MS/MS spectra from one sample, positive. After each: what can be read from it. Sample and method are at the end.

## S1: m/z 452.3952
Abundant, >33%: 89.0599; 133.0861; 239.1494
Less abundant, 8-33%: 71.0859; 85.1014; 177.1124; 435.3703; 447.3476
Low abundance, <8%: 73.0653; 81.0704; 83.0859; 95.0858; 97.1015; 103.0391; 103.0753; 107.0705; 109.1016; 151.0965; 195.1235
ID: [M+NH4]+ of C24H50O6; probably CCCCCCCCCCCCCCOCCOCCOCCOCCOCCO or a near isomer. Class: Organooxygen compounds. Estimated probability 0.73. RT = 14.1 min.
Fragment ions: 435.3703 C24H51O6+ (NH3 lost); 239.1494 C10H23O6+; 151.0965 C6H15O4+; 107.0705 C4H11O3+; 103.0753 C5H11O2+; 103.0391 C4H7O3+; 97.1015 C7H13+; 95.0858 C7H11+; 85.1014 C6H13+; 83.0859 C6H11+; 71.0859 C5H11+
Chance of each structure for C24H50O6 [M+NH4]+: CCCCCCCCCCCCCCOCCOCCOCCOCCOCCO 0.73; other 0.27

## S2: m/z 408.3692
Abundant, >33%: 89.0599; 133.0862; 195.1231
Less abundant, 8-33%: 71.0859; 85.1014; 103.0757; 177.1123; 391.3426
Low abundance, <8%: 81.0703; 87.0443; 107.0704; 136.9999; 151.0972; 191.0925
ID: [M+NH4]+ of C22H46O5; a weak lead is 2-[2-[2-(2-tetradecoxyethoxy)ethoxy]ethoxy]ethanol, CCCCCCCCCCCCCCOCCOCCOCCOCCO or something close to it. Estimated probability 0.61. RT = 14.1 min.
Fragment ions: 391.3426 C22H47O5+ (NH3 lost); 195.1231 C8H19O5+; 151.0972 C6H15O4+; 107.0704 C4H11O3+; 103.0757 C5H11O2+; 85.1014 C6H13+; 81.0703 C6H9+; 71.0859 C5H11+
Chance of each structure for C22H46O5 [M+NH4]+: 2-[2-[2-(2-tetradecoxyethoxy)ethoxy]ethoxy]ethanol, CCCCCCCCCCCCCCOCCOCCOCCOCCO 0.61; other 0.39

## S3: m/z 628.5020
Abundant, >33%: 71.0860; 89.0599; 103.0391; 133.0862
Less abundant, 8-33%: 85.1014; 87.0441; 97.1012; 103.0755; 117.0913; 177.1122; 447.3464
Low abundance, <8%: 73.0651; 81.0701; 83.0857; 93.0703; 95.0858; 107.0705; 109.1017; 111.1170; 131.0704; 147.0659; 149.0958; 235.1183
ID: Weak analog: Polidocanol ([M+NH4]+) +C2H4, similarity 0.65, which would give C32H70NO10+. Fragments with one fitting formula: 133.0862 C6H13O3+, 117.0913 C6H13O2+, 103.0755 C5H11O2+, 103.0391 C4H7O3+, 97.1012 C7H13+, 95.0858 C7H11+, 89.0599 C4H9O2+, 87.0441 C4H7O2+, 85.1014 C6H13+, 83.0857 C6H11+, 81.0701 C6H9+, 71.0860 C5H11+. Often a marker: 133.0862 (polyethylene glycol unit), 89.0599 (polyethylene glycol unit); isomers are possible. RT = 14.2 min

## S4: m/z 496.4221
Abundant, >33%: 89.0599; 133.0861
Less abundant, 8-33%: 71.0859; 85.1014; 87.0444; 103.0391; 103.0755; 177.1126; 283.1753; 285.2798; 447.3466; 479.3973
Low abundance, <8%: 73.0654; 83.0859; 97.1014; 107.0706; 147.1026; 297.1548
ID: Ion C26H58NO7+, likely [M+NH4]+ of C26H54O7; structure open. A better scan would help confirm this. Estimated probability 0.74. RT = 14.3 min.
Fragment ions: 283.1753 C12H27O7+; 107.0706 C4H11O3+; 103.0755 C5H11O2+; 103.0391 C4H7O3+; 97.1014 C7H13+; 87.0444 C4H7O2+; 85.1014 C6H13+; 83.0859 C6H11+; 71.0859 C5H11+
Chance of each structure for C26H54O7 [M+NH4]+: 3,6,9,12,15,18-Hexaoxadotriacontan-1-ol, CCCCCCCCCCCCCCOCCOCCOCCOCCOCCOCCO 0.25; CCCCCCCCCCCCC(C)OCCOCCOCCOCCOCCOCCO (in silico) 0.05; other 0.70

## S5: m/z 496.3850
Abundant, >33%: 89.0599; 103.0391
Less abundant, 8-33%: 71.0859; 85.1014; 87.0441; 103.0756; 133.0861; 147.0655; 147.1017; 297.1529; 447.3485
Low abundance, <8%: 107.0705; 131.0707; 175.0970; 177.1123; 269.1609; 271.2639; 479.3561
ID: [M+NH4]+ of C25H50O8; a weak lead is CCCCCCCCCCCCCOCCOCCOCCOCCOCCOCC(=O)O or something close to it. Estimated probability 0.58. RT = 14.4 min.
Fragment ions: 271.2639 C17H35O2+; 269.1609 C11H25O7+; 177.1123 C8H17O4+; 147.1017 C7H15O3+; 147.0655 C6H11O4+; 133.0861 C6H13O3+; 131.0707 C6H11O3+; 103.0756 C5H11O2+; 103.0391 C4H7O3+; 89.0599 C4H9O2+; 87.0441 C4H7O2+; 85.1014 C6H13+; 71.0859 C5H11+
Chance of each structure for C25H50O8 [M+NH4]+: CCCCCCCCCCCCCOCCOCCOCCOCCOCCOCC(=O)O 0.58; other 0.42

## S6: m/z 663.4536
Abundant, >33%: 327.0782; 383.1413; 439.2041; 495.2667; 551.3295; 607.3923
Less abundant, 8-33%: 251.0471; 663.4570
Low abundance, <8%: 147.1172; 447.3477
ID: Candidate ion formulas, none certain: C42H64O4P+ (score 0.61, explains 100%). The first would be C42H63O4P as [M+H]+. Assuming C42H64O4P+: main product ions: 607.3923 C38H56O4P+, 551.3295 C34H48O4P+, 495.2667 C30H40O4P+, 439.2041 C26H32O4P+, 383.1413 C22H24O4P+, 327.0782 C18H16O4P+, 251.0471 C12H12O4P+. Neutral losses: C4H8 to 607.3923. RT = 14.4 min

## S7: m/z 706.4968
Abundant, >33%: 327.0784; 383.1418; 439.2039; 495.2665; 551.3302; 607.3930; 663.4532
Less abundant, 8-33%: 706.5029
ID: Candidate ion formulas, none certain: C44H69NO4P+ (score 0.09, explains 94%). RT = 14.4 min

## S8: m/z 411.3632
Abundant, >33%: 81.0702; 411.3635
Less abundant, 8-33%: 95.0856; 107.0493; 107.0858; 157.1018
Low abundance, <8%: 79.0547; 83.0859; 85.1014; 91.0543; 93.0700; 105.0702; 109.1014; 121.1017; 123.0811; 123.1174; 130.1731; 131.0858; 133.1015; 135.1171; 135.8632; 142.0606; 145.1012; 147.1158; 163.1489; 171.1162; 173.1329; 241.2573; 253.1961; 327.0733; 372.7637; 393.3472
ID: [M+H]+ of C29H46O; a weak lead is Stigmasta-3,5-dien-7-one, CCC(CCC(C)C1CCC2C3C(=O)C=C4C=CCCC4(C)C3CCC12C)C(C)C or something close to it. Estimated probability 0.50. RT = 14.4 min.
Fragment ions: 411.3635 precursor; 253.1961 C19H25+; 173.1329 C13H17+; 171.1162 C13H15+; 163.1489 C12H19+; 157.1018 C12H13+; 145.1012 C11H13+; 135.1171 C10H15+; 133.1015 C10H13+; 131.0858 C10H11+; 123.1174 C9H15+; 123.0811 C8H11O+; 121.1017 C9H13+; 109.1014 C8H13+; 107.0858 C8H11+; 107.0493 C7H7O+; 105.0702 C8H9+; 95.0856 C7H11+; 93.0700 C7H9+; 91.0543 C7H7+; 85.1014 C6H13+; 83.0859 C6H11+; 81.0702 C6H9+; 79.0547 C6H7+
Chance of each structure for C29H46O [M+H]+: Stigmasta-3,5-dien-7-one, CCC(CCC(C)C1CCC2C3C(=O)C=C4C=CCCC4(C)C3CCC12C)C(C)C 0.41; Stigmasta-4,6-dien-3-one, CCC(CCC(C)C1CCC2C3C=CC4=CC(=O)CCC4(C)C3CCC12C)C(C)C 0.14; CCC(CCC(C)C1CCC2C3CC(=O)C4=CC=CCC4(C)C3CCC12C)C(C)C 0.04; other 0.41

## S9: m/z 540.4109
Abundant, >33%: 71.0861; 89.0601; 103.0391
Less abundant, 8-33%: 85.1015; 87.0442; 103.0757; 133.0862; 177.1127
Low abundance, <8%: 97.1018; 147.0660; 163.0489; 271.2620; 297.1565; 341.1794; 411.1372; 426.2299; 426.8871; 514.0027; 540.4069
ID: [M+NH4]+ of C27H54O9; a weak lead is CCCCCCCCCCCCCOCCOCCOCCOCCOCCOCCOCC(=O)O or something close to it. Estimated probability 0.63. RT = 14.5 min.
Fragment ions: 540.4069 precursor; 177.1127 C8H17O4+; 147.0660 C6H11O4+; 133.0862 C6H13O3+; 103.0757 C5H11O2+; 103.0391 C4H7O3+; 97.1018 C7H13+; 89.0601 C4H9O2+; 87.0442 C4H7O2+; 85.1015 C6H13+; 71.0861 C5H11+
Chance of each structure for C27H54O9 [M+NH4]+: CCCCCCCCCCCCCOCCOCCOCCOCCOCCOCCOCC(=O)O 0.63; other 0.37

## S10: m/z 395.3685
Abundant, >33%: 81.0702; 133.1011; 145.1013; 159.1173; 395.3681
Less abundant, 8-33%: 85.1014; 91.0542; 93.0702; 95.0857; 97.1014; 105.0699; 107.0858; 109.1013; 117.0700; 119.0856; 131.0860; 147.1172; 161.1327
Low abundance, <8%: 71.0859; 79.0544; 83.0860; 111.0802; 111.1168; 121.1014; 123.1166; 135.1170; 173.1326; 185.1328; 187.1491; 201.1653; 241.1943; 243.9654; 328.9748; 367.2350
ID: Ion C29H47+, likely [M+H-2H2O]+ of C29H50O2; structure open. Estimated probability 0.84. RT = 14.5 min.
Fragment ions: 395.3681 precursor; 187.1491 C14H19+; 185.1328 C14H17+; 173.1326 C13H17+; 161.1327 C12H17+; 159.1173 C12H15+; 147.1172 C11H15+; 145.1013 C11H13+; 135.1170 C10H15+; 133.1011 C10H13+; 131.0860 C10H11+; 123.1166 C9H15+; 121.1014 C9H13+; 119.0856 C9H11+; 117.0700 C9H9+; 111.1168 C8H15+; 109.1013 C8H13+; 107.0858 C8H11+; 105.0699 C8H9+; 97.1014 C7H13+; 95.0857 C7H11+; 93.0702 C7H9+; 91.0542 C7H7+; 85.1014 C6H13+; 83.0860 C6H11+; 81.0702 C6H9+; 79.0544 C6H7+; 71.0859 C5H11+

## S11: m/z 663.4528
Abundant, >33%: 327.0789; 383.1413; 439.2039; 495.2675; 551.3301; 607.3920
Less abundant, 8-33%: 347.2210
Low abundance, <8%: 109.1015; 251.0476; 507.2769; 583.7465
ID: Candidate ion formulas, none certain: C42H64O4P+ (score 0.40, explains 92%). Neutral losses: C4H8 to 607.3920. RT = 14.6 min

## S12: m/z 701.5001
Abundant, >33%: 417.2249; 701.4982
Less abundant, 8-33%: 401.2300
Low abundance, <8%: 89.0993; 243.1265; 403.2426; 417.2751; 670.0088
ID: Ion formula probably C40H70NaO8+. A better scan would help confirm this. Estimated probability 0.61. RT = 14.7 min.
Fragment ions: 701.4982 precursor; 417.2249 C22H34NaO6+; 401.2300 C22H34NaO5+

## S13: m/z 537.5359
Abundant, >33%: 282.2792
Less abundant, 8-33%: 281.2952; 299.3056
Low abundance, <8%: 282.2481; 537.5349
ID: [M+H]+ of C34H68N2O2; probably N-[2-(hexadecanoylamino)ethyl]hexadecanamide, CCCCCCCCCCCCCCCC(=O)NCCNC(=O)CCCCCCCCCCCCCCC or a near isomer. Estimated probability 0.73. RT = 14.8 min.
Fragment ions: 537.5349 precursor; 299.3056 C18H39N2O+; 282.2792 C18H36NO+; 281.2952 C18H37N2+
Chance of each structure for C34H68N2O2 [M+H]+: N-[2-(hexadecanoylamino)ethyl]hexadecanamide, CCCCCCCCCCCCCCCC(=O)NCCNC(=O)CCCCCCCCCCCCCCC 0.73; 2-hexyl-N-[2-(2-hexyldecanoylamino)ethyl]decanamide, CCCCCCCCC(CCCCCC)C(=O)NCCNC(=O)C(CCCCCC)CCCCCCCC 0.04; other 0.23

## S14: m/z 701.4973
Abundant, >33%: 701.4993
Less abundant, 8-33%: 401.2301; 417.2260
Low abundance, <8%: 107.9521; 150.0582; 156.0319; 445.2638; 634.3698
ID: Ion formula probably C40H70NaO8+. A better scan would help confirm this. Estimated probability 0.74. RT = 14.8 min.
Fragment ions: 701.4993 precursor; 417.2260 C22H34NaO6+; 401.2301 C22H34NaO5+

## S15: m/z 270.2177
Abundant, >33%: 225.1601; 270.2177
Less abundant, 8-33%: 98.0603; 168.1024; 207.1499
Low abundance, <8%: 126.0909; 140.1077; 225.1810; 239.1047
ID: Ion C14H28N3O2+, likely [M+H]+ of C14H27N3O2; structure open. Estimated probability 0.90. RT = 14.9 min.
Fragment ions: 270.2177 precursor; 225.1601 C12H21N2O2+ (C2H7N lost); 207.1499 C12H19N2O+ (C2H9NO lost); 168.1024 C9H14NO2+; 140.1077 C8H14NO+; 126.0909 C7H12NO+; 98.0603 C5H8NO+

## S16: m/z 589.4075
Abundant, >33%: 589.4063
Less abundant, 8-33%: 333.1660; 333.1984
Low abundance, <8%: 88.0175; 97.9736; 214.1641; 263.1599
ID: Ion formula probably C30H62KO8+. Another ion of the same compound would help confirm this. RT = 15.1 min

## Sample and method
Source: Solanum lycopersicum
Instrument: Q Exactive
Preparation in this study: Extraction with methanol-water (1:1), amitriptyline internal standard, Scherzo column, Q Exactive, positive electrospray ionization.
Sample metadata: material: Mesocarp; method: Scherzo column, positive ESI, Q Exactive; extract: methanol-water (1:1)
Study: Tomato Endophyte Positive Mode
Accession: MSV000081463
